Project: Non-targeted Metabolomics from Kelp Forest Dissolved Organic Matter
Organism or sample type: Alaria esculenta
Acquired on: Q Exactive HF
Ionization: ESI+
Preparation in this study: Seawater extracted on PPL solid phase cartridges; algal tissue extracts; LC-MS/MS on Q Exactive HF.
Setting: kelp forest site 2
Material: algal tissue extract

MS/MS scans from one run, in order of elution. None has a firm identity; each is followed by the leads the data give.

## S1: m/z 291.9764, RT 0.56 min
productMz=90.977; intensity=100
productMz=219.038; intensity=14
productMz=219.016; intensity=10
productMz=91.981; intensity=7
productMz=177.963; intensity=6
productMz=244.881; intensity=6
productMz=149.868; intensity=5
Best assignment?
Reads as inorganic or metal-containing ion.

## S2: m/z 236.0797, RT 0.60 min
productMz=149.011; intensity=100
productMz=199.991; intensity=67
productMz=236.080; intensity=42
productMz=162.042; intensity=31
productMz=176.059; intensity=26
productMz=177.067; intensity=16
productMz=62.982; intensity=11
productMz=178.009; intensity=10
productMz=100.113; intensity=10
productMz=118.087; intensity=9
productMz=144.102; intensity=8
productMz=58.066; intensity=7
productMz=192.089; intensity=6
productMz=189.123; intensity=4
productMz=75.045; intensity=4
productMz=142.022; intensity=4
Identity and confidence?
Tentatively Hercynine, C[N+](C)(C)C(Cc1cnc[nH]1)C(=O)[O-] (C9H15N3O2, [M+K]+). Likely class: Carboxylic acids and derivatives. This ion alone may not settle the call.
Annotated peaks: 236.080 precursor; 176.059 C7H11KN3+ (C2H4O2 lost); 162.042 C6H9KN3+ (C3H6O2 lost); 149.011 C5H6KN2O+ (C4H9NO lost); 144.102 C7H14NO2+ (C2HKN2 lost); 118.087 C5H12NO2+ (C4H3KN2 lost); 100.113 C6H14N+ (C3HKN2O2 lost); 75.045 C3H7O2+ (C6H8KN3 lost); 58.066 C3H8N+ (C6H7KN2O2 lost)

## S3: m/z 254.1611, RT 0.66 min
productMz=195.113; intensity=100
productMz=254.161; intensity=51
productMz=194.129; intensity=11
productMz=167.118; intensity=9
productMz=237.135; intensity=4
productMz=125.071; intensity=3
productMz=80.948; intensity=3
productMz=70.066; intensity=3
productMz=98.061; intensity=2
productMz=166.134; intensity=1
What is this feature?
Tentatively Verpacamide A, NC(N)=NCCCC1NC(=O)C2CCCN2C1=O or a related isomer (C11H19N5O2, [M+H]+). Likely class: Carboxylic acids and derivatives.
Annotated peaks: 254.161 precursor; 237.135 C11H17N4O2+ (NH3 lost); 195.113 C10H15N2O2+ (CH5N3 lost); 194.129 C10H16N3O+ (CH4N2O lost); 167.118 C9H15N2O+ (C2H5N3O lost)
Structure candidates for C11H19N5O2 [M+H]+, most likely first: 60% Verpacamide A, NC(N)=NCCCC1NC(=O)C2CCCN2C1=O; 40% something else
